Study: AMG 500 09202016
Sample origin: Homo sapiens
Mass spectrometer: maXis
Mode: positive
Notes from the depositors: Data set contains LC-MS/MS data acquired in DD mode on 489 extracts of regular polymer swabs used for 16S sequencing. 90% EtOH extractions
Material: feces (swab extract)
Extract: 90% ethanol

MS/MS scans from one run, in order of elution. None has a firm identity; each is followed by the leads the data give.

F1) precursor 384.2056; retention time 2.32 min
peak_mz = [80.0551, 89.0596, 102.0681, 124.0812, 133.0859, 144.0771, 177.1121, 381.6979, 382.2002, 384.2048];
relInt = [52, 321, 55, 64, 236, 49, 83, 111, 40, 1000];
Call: Low-mass fragments fit 133.0859 C6H13O3+, 89.0596 C4H9O2+.

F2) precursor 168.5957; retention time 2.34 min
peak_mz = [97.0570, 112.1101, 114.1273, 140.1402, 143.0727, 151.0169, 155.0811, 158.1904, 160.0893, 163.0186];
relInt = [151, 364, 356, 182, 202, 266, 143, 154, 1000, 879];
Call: No confident match or formula.

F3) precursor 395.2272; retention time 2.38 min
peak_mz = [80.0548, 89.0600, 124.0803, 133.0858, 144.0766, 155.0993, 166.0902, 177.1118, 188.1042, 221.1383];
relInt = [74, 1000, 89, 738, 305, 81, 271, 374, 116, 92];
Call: Best ion formula, uncertain: C18H35O9+. A better scan would help confirm this.
Peak assignments: 89.0600: C4H9O2+ | 133.0858: C6H13O3+ | 177.1118: C8H17O4+ | 221.1383: C10H21O5+ loss of C8H14O4

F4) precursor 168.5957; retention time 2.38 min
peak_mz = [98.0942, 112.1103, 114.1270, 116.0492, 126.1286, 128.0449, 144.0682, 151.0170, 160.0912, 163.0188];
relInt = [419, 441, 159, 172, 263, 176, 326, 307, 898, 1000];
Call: No annotation.

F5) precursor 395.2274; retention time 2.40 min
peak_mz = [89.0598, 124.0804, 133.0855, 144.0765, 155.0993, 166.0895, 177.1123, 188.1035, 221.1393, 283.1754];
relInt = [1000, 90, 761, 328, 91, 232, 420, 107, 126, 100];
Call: Best ion formula, uncertain: C18H35O9+. A better scan would help confirm this.
Peak assignments: 89.0598: C4H9O2+ | 133.0855: C6H13O3+ | 177.1123: C8H17O4+ | 283.1754: C12H27O7+ loss of C6H8O2

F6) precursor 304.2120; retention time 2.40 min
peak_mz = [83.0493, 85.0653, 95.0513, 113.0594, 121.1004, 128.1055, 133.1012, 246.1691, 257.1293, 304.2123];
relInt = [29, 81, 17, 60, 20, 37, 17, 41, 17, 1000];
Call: Low-mass fragments fit 113.0594 C6H9O2+, 83.0493 C5H7O+.

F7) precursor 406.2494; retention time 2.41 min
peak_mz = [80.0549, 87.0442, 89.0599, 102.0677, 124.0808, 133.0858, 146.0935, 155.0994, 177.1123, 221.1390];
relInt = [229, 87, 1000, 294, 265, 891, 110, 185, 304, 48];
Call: Low-mass fragments fit 133.0858 C6H13O3+, 89.0599 C4H9O2+, 87.0442 C4H7O2+.

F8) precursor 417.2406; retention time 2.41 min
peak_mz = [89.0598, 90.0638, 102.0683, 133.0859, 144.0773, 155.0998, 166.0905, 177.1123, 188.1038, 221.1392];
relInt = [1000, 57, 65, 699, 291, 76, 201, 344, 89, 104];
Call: Likely magnesium adduct ion: MgC13H37N4O9+.

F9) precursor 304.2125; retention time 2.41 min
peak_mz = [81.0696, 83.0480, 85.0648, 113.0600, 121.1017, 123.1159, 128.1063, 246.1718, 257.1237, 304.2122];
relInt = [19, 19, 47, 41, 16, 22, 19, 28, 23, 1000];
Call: Low-mass fragments fit 113.0600 C6H9O2+, 85.0648 C5H9O+, 81.0696 C6H9+.

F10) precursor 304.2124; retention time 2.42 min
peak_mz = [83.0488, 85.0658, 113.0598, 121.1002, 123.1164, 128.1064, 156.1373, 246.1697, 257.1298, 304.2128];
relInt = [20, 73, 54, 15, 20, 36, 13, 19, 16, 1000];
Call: Low-mass fragments fit 128.1064 C7H14NO+, 123.1164 C9H15+, 113.0598 C6H9O2+, 83.0488 C5H7O+.

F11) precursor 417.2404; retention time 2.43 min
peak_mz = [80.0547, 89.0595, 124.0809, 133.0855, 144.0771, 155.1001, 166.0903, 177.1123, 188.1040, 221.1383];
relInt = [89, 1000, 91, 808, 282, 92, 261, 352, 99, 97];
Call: Likely magnesium adduct ion: MgC13H37N4O9+.

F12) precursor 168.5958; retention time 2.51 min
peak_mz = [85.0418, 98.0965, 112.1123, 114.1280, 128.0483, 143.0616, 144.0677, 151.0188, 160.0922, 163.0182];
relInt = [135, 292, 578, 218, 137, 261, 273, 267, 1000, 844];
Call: Not annotated.

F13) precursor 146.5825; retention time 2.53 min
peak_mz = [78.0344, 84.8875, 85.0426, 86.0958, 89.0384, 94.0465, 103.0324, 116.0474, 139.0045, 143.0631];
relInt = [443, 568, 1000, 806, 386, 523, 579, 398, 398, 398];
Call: No annotation.

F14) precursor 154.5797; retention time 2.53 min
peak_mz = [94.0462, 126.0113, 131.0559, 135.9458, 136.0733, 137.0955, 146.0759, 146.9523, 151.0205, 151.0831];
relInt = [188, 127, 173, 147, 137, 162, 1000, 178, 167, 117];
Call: Unknown.

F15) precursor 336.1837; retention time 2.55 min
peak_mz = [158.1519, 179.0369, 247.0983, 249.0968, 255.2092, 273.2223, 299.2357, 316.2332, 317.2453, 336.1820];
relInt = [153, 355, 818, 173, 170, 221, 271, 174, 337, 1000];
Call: [M+H]+ of C18H26ClN3O; best candidate, uncertain: Hydroxychloroquine, CCN(CCO)CCCC(C)Nc1ccnc2cc(Cl)ccc12.

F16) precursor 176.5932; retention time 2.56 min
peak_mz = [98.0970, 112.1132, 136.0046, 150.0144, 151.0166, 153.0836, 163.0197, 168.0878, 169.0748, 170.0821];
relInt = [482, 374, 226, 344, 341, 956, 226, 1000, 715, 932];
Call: No confident match or formula.

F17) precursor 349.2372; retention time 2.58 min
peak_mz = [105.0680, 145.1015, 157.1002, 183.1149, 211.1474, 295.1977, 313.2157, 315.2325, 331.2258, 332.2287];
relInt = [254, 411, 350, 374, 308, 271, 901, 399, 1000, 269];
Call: Composition C21H33O4+; not identified further.

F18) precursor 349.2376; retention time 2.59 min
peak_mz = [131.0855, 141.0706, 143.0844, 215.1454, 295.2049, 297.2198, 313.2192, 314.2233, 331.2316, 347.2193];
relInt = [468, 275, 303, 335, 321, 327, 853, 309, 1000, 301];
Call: Composition C21H33O4+; not identified further.

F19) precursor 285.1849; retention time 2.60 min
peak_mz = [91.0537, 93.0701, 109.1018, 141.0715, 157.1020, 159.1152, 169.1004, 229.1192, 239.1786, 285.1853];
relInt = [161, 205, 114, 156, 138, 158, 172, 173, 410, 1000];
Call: Composition C19H25O2+; not identified further.

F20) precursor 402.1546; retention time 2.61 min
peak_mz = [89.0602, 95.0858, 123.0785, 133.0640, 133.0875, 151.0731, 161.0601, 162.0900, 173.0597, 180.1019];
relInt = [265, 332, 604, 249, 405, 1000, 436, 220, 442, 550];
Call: Best ion formula, uncertain: C21H24NO7+.
Peak assignments: 89.0602: C4H9O2+ | 95.0858: C7H11+ | 133.0640: C9H9O+ | 133.0875: C9H11N+• | 161.0601: C10H9O2+ | 173.0597: C11H9O2+ | 180.1019: C10H14NO2+

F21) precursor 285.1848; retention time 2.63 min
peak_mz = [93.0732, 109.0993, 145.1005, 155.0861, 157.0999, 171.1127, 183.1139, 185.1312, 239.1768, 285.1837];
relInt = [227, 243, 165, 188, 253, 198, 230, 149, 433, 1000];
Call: Best ion formula, uncertain: C19H25O2+.

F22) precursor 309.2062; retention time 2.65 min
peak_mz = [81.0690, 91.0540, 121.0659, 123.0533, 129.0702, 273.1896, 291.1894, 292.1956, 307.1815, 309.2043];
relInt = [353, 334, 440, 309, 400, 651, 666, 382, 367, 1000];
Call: Best ion formula, uncertain: C18H29O4+. Some main peaks are unassigned, so the spectrum may be mixed.

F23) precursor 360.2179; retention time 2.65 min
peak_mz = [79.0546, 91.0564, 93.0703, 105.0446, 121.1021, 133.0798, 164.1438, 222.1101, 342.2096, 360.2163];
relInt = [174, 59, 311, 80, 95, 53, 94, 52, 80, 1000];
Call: Best ion formula, uncertain: C22H26N5+.
Peak assignments: 79.0546: C6H7+ | 93.0703: C7H9+ | 105.0446: C6H5N2+ | 164.1438: C11H18N+ loss of C11H8N4 | 360.2163: C22H26N5+ (precursor)

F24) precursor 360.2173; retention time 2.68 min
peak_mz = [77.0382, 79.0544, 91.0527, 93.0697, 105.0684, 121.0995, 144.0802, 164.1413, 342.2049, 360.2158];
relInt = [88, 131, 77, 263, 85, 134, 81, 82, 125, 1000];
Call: Best ion formula, uncertain: C21H30NO4+.
Peak assignments: 77.0382: C6H5+ | 79.0544: C6H7+ | 93.0697: C7H9+ | 144.0802: C10H10N+ | 342.2049: C21H28NO3+ loss of H2O | 360.2158: C21H30NO4+ (precursor)

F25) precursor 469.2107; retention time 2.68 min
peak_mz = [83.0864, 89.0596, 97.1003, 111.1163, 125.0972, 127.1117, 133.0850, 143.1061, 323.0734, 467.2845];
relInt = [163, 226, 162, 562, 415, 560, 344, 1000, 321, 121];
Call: Low-mass fragments fit 143.1061 C8H15O2+, 127.1117 C8H15O+, 111.1163 C8H15+, 89.0596 C4H9O2+.

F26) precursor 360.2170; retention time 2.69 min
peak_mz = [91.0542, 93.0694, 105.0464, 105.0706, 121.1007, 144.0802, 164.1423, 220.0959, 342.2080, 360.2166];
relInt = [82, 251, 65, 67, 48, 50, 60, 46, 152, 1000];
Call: Best ion formula, uncertain: C21H30NO4+.
Peak assignments: 91.0542: C7H7+ | 93.0694: C7H9+ | 105.0706: C8H9+ | 121.1007: C9H13+ | 144.0802: C10H10N+ | 164.1423: C11H18N+ loss of C10H12O4 | 220.0959: C12H14NO3+ loss of C9H16O | 360.2166: C21H30NO4+ (precursor)

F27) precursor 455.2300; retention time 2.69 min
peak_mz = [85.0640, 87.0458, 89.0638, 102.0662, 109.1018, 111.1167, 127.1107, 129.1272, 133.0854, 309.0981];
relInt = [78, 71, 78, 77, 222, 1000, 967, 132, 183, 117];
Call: Low-mass fragments fit 133.0854 C6H13O3+, 129.1272 C8H17O+, 111.1167 C8H15+, 102.0662 C3H8N3O+.

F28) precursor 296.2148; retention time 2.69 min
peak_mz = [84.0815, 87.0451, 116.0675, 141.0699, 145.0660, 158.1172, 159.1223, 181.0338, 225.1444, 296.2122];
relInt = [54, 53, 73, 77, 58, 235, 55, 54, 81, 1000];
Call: No confident match or formula.

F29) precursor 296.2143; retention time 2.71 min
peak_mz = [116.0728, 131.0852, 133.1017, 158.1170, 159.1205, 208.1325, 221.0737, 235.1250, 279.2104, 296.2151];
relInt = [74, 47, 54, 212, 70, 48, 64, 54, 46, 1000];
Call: No confident match or formula.

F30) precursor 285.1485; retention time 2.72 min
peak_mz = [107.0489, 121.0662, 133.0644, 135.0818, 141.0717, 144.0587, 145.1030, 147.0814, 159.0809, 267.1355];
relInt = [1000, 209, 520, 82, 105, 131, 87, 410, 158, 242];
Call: Composition C18H21O3+; not identified further. A better scan would help confirm this.
Structure candidates for C18H22O4 [M+H-H2O]+, most likely first: Enterodiol, OCC(Cc1cccc(O)c1)C(CO)Cc1cccc(O)c1: 30% | something else: 70%
Peak assignments: 107.0489: C7H7O+ loss of C11H14O2 | 133.0644: C9H9O+ loss of C9H12O2 | 159.0809: C11H11O+ loss of C7H10O2
